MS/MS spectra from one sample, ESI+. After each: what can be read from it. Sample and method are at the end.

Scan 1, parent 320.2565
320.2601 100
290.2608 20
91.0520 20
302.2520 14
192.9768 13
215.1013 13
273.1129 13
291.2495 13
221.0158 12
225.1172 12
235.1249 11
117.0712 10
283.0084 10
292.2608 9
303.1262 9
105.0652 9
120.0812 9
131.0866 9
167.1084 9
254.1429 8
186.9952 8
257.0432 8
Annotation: Ion formula probably C20H34NO2+. Observed at 3.8 min.

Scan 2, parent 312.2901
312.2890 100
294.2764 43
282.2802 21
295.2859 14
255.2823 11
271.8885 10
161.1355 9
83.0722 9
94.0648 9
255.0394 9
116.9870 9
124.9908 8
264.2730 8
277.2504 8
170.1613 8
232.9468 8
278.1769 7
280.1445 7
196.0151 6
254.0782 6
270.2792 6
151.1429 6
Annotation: Composition C19H38NO2+; not identified further. Observed at 4.3 min.

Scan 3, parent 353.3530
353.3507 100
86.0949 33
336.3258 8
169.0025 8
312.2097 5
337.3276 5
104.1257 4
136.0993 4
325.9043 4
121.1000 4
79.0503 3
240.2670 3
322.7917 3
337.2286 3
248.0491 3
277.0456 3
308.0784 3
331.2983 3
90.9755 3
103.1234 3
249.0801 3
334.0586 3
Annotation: Ion C22H45N2O+, likely [M+H]+ of C22H44N2O; structure open. Observed at 4.4 min.

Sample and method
Species named by the depositors: Homo sapiens
MS platform: maXis
Preparation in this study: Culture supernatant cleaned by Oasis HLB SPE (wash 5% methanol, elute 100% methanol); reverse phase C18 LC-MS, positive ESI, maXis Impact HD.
Setting: anaerobic
Extract: SPE, 100% methanol elution
Method: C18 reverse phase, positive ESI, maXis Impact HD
Medium: brain heart infusion broth
Strain: Bacteroides fragilis 3 1 12
Material: culture supernatant
Study: HMP cultures full set
MassIVE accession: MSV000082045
